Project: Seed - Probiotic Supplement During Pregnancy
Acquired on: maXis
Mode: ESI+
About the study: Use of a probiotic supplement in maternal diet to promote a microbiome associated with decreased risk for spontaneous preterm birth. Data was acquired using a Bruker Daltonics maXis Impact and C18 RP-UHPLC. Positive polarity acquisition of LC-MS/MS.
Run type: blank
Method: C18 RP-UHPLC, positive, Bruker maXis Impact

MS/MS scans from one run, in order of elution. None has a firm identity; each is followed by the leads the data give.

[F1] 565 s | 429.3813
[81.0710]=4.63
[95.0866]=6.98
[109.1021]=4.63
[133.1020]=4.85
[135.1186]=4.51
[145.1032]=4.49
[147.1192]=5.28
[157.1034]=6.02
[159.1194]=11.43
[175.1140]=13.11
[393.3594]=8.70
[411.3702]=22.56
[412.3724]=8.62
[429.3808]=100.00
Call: Neutral losses: H2O to 411.3702, 2 H2O to 393.3594. By mass alone: 135.1186 C10H15+, 109.1021 C8H13+, 95.0866 C7H11+, 81.0710 C6H9+.

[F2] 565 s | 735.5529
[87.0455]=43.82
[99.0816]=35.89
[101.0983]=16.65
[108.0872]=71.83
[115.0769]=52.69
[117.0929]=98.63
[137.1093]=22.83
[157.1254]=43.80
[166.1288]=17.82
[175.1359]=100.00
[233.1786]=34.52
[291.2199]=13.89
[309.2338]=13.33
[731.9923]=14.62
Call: By mass alone: 137.1093 C8H13N2+, 117.0929 C6H13O2+, 87.0455 C4H7O2+.

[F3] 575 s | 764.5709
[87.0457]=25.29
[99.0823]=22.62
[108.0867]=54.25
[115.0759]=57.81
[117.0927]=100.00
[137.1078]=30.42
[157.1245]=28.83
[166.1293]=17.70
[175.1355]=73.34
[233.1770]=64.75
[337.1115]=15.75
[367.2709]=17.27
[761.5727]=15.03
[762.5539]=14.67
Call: Likely the lipid HexCer 36:2;O3 (C42H79NO9, [M+Na]+). Another ion of the same compound would help confirm this.
Annotated peaks: 367.2709 C18H39O7+; 233.1770 C12H25O4+; 117.0927 C6H13O2+; 115.0759 C6H11O2+; 99.0823 C6H11O+; 87.0457 C4H7O2+

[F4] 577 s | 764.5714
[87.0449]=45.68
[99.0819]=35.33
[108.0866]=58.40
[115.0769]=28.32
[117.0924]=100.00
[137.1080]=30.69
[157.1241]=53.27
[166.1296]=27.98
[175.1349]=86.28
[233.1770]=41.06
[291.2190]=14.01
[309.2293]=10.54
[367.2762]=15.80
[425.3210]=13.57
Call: A weak lead: HexCer 36:2;O3, C42H79NO9, [M+Na]+. Another ion of the same compound would help confirm this.
Annotated peaks: 425.3210 C23H46NaO5+; 309.2293 C15H33O6+; 291.2190 C15H31O5+; 233.1770 C12H25O4+; 175.1349 C9H19O3+; 157.1241 C9H17O2+; 117.0924 C6H13O2+; 115.0769 C6H11O2+; 99.0819 C6H11O+; 87.0449 C4H7O2+

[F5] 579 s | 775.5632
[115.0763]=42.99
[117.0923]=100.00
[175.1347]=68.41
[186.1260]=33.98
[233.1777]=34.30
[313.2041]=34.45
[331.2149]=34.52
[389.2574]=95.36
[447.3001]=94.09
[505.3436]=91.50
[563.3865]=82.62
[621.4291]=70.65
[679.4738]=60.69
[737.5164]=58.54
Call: Unknown.

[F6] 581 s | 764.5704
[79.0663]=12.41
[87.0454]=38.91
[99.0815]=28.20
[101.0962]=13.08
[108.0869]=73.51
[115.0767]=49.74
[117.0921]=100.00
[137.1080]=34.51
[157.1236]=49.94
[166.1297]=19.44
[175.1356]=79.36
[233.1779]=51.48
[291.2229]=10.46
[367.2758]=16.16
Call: A weak lead: HexCer 36:2;O3, C42H79NO9, [M+Na]+. Another ion of the same compound would help confirm this.
Annotated peaks: 157.1236 C9H17O2+; 117.0921 C6H13O2+; 115.0767 C6H11O2+; 101.0962 C6H13O+; 99.0815 C6H11O+; 87.0454 C4H7O2+

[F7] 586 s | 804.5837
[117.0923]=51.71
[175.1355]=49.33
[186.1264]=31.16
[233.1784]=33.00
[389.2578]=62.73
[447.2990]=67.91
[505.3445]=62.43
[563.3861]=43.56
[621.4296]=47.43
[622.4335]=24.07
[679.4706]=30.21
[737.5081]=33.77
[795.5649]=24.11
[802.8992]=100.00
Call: No confident match or formula.

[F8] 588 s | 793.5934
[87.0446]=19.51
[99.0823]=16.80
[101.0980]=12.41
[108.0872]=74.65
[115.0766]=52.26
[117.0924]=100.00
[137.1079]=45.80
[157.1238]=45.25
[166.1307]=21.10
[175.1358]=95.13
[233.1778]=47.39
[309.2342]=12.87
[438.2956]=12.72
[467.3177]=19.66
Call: By mass alone: 101.0980 C6H13O+, 99.0823 C6H11O+, 87.0446 C4H7O2+.

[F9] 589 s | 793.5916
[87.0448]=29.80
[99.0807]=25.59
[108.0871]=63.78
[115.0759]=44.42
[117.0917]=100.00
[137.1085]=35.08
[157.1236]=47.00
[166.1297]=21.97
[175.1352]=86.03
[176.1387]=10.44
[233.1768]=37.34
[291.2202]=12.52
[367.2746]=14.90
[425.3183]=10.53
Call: By mass alone: 137.1085 C8H13N2+, 87.0448 C4H7O2+.

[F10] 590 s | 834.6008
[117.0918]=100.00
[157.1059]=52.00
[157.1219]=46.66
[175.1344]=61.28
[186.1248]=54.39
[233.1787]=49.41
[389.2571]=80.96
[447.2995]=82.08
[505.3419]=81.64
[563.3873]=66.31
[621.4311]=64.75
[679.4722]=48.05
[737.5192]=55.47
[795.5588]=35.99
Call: No annotation.

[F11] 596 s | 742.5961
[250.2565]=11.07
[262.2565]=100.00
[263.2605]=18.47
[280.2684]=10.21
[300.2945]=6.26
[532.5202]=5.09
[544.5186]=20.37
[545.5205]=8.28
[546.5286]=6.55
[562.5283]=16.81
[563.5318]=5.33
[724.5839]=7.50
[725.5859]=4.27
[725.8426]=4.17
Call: Neutral losses: C6H12O6 to 562.5283. Formula candidates: C39H85NO9P+ 0.16.

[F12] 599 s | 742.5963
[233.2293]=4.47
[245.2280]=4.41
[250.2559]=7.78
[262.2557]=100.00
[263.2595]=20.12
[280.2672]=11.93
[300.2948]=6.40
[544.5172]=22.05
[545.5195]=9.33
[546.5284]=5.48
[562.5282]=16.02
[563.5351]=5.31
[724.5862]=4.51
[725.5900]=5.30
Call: Neutral losses: C6H12O6 to 562.5282. Formula candidates: C46H80NO6+ 0.53; C39H85NO9P+ 0.14. If C46H80NO6+: assigned ions: 724.5862 C46H78NO5+, 563.5351 C37H71O3+, 546.5284 C36H68NO2+, 280.2672 C18H34NO+, 262.2557 C18H32N+, 250.2559 C17H32N+, 245.2280 C18H29+, 233.2293 C17H29+.

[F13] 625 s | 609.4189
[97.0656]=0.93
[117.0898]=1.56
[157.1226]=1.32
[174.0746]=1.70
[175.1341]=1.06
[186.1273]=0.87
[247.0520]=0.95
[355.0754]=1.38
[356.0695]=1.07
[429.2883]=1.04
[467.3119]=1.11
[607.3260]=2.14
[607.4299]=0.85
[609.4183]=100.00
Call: Reads as siloxane background ion. A better scan would help confirm this.

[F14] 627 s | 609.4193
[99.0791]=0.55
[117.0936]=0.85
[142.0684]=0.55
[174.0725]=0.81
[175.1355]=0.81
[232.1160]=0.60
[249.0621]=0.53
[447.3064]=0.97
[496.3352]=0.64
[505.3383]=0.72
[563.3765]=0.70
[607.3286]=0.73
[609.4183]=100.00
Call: Reads as siloxane background ion. A better scan would help confirm this.

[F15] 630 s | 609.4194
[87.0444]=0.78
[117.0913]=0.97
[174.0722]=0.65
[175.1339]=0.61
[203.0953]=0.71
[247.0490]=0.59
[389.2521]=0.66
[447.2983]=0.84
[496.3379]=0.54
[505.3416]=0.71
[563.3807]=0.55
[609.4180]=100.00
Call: Reads as siloxane background ion. A better scan would help confirm this.

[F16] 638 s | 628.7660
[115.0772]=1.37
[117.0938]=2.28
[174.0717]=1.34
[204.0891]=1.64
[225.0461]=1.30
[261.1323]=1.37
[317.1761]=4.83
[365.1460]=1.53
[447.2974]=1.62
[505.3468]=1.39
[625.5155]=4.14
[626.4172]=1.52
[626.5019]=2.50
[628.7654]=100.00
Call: By mass alone: 115.0772 C6H11O2+.

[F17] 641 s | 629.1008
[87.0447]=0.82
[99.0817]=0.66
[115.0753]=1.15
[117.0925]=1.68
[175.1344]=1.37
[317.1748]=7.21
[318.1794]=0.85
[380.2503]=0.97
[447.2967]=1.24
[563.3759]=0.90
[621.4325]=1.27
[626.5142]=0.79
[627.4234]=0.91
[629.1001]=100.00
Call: Reads as siloxane background ion. A better scan would help confirm this.

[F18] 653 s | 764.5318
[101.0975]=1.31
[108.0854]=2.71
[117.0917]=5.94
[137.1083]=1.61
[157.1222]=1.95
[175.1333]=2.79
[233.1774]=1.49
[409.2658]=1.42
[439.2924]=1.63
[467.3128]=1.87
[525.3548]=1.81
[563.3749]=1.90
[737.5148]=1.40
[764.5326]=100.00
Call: Neutral losses: HCN to 737.5148. By mass alone: 137.1083 C8H13N2+.

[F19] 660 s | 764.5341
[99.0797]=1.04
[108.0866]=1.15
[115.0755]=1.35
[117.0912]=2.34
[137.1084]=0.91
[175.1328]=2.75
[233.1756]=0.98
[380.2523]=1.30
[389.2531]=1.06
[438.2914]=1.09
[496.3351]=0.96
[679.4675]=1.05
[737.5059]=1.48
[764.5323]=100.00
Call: By mass alone: 137.1084 C8H13N2+.

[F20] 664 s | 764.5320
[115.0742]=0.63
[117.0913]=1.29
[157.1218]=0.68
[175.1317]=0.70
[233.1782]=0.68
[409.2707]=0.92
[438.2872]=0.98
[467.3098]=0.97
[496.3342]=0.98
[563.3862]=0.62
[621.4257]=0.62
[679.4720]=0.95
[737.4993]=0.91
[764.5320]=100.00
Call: Ion formula probably C43H75NO8P+.
Annotated peaks: 764.5320 C43H75NO8P+ precursor; 679.4720 C39H68O7P+ (loss of C4H7NO); 621.4257 C36H62O6P+ (loss of C7H13NO2); 563.3862 C33H56O5P+; 467.3098 C23H48O7P+; 175.1317 C9H19O3+; 157.1218 C9H17O2+; 117.0913 C6H13O2+; 115.0742 C6H11O2+

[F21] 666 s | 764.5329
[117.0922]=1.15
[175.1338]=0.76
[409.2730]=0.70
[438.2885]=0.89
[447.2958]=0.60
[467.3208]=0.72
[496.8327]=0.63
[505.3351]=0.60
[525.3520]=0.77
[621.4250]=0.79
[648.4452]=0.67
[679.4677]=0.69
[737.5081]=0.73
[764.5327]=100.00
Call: Ion formula probably C43H75NO8P+. A better scan would help confirm this.
Annotated peaks: 764.5327 C43H75NO8P+ precursor; 737.5081 C42H74O8P+ (loss of HCN); 679.4677 C39H68O7P+ (loss of C4H7NO); 621.4250 C36H62O6P+ (loss of C7H13NO2); 525.3520 C26H54O8P+; 505.3351 C26H50O7P+; 467.3208 C30H43O4+; 175.1338 C9H19O3+; 117.0922 C6H13O2+

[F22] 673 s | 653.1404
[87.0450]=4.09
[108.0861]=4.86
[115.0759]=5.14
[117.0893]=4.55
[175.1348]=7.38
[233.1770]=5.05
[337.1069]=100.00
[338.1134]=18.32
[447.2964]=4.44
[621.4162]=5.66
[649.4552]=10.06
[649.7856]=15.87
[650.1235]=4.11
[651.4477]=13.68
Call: Formula candidates: C28H29O18+ 0.12; C21H33O23+ 0.10.

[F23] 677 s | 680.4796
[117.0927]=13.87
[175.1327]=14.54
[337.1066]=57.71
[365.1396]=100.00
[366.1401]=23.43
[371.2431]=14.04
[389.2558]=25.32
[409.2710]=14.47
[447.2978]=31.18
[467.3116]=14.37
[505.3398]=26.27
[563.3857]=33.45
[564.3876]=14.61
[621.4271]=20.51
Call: Ion formula probably C42H67NO4P+. Another ion of the same compound would help confirm this.

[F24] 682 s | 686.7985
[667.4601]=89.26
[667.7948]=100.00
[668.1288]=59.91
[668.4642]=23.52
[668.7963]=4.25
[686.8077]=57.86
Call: Reads as inorganic or metal-containing ion. A better scan would help confirm this.

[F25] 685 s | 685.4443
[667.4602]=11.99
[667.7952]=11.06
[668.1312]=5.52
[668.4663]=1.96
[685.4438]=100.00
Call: Ion formula probably C42H63NaO4P+. Another ion of the same compound would help confirm this.

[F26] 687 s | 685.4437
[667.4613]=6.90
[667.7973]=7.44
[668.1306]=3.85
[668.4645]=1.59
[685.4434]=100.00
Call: Ion formula probably C42H63NaO4P+. Another ion of the same compound would help confirm this.

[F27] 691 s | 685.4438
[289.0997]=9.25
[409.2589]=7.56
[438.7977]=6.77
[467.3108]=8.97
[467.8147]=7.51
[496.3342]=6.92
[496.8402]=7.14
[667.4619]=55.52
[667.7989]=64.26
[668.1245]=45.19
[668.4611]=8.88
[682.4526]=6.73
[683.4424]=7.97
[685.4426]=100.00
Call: Ion formula probably C42H63NaO4P+. Another ion of the same compound would help confirm this. Much of the strong signal is not assigned to this ion.

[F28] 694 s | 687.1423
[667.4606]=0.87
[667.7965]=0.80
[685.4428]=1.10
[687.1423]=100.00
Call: Reads as inorganic or metal-containing ion. A better scan would help confirm this.
